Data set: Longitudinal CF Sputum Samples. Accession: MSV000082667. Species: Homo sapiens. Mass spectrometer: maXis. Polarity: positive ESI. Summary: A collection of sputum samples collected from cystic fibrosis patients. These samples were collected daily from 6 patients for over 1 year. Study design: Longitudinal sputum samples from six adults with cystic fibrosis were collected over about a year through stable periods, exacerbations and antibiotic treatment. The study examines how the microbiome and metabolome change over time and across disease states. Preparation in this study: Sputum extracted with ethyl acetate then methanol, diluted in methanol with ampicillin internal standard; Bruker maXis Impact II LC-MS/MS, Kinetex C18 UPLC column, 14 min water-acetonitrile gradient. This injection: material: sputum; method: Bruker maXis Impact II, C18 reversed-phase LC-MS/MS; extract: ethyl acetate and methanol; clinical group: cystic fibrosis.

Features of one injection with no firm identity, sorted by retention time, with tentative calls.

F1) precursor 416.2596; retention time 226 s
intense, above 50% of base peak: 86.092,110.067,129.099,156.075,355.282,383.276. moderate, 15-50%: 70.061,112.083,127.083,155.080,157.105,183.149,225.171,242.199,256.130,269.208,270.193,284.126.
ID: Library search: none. Formula: undetermined. Fragments with one fitting formula: 156.075 C6H10N3O2+.

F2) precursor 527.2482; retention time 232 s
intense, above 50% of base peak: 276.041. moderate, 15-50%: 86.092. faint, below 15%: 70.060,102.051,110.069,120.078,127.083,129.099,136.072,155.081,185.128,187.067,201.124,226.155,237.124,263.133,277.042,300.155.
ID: Tentative composition C24H40NaO11+. This spectrum alone may not be enough to confirm it.

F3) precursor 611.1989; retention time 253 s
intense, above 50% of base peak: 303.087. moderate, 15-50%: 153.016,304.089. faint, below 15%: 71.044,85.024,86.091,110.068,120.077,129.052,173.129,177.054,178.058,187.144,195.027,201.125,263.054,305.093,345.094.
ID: Tentative composition C28H35O15+. This spectrum alone may not be enough to confirm it.

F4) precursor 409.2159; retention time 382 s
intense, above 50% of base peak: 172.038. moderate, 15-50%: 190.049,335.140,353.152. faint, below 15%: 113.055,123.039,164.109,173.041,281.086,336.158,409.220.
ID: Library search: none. Ranked ion formulas (unconfirmed): C21H33N2O4S+ 0.27.

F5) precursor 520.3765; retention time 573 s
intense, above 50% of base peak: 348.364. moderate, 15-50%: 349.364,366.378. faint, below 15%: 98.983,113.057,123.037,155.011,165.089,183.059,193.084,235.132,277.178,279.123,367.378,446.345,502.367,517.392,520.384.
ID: Tentative composition C27H55NO6P+. A better scan would help confirm this.
